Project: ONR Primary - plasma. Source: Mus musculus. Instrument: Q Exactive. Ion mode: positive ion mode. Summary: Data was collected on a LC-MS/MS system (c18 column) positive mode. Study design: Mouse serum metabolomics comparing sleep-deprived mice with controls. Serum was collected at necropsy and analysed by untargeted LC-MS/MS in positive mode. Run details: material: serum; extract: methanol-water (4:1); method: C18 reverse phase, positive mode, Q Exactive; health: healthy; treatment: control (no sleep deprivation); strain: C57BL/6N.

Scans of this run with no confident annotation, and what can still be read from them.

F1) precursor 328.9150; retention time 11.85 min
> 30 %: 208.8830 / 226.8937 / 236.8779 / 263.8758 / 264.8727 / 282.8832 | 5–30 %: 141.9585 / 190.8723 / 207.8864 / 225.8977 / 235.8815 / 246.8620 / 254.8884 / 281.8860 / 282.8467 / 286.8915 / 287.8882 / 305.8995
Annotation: Reads as inorganic or metal-containing ion. Estimated probability 0.80.

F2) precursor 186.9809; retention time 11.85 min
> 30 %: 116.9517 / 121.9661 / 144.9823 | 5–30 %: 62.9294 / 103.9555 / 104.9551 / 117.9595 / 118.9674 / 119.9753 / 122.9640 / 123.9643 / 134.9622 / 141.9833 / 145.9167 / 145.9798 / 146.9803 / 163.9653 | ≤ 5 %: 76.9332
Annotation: Reads as inorganic or metal-containing ion. Estimated probability 0.80.

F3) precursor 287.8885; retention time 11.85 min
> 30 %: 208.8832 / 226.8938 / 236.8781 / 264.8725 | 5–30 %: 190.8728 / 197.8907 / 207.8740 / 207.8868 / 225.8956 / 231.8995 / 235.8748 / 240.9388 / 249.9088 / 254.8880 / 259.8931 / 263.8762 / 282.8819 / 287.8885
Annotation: Reads as inorganic or metal-containing ion. Estimated probability 0.80.

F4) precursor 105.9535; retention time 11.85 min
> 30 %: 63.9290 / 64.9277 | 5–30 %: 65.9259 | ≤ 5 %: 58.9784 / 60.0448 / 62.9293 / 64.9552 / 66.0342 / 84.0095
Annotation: Reads as inorganic or metal-containing ion. This scan alone may not settle the call. Estimated probability 0.77.

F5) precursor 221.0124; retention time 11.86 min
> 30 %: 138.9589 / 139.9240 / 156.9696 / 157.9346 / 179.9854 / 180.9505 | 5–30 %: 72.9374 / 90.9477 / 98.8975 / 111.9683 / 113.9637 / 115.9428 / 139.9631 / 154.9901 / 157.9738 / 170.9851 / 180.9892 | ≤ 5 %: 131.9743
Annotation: Reads as inorganic or metal-containing ion. Estimated probability 0.80.

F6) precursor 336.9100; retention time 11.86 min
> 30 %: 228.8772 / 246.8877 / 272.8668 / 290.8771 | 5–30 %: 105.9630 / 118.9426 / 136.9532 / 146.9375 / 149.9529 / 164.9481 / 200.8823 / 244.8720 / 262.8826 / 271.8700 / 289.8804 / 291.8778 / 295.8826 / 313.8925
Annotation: Reads as inorganic or metal-containing ion. Estimated probability 0.80.

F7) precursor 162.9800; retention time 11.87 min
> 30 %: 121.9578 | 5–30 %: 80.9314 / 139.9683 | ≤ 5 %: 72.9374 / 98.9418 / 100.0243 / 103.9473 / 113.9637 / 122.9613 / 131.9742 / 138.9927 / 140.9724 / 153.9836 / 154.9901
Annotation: Reads as inorganic or metal-containing ion. This scan alone may not settle the call. Estimated probability 0.78.

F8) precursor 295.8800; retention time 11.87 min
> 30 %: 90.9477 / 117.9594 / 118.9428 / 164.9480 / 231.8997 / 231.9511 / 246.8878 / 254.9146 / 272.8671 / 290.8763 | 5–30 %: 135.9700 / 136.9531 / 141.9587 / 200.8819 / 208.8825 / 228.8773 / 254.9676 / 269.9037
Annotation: Reads as inorganic or metal-containing ion. Estimated probability 0.80.
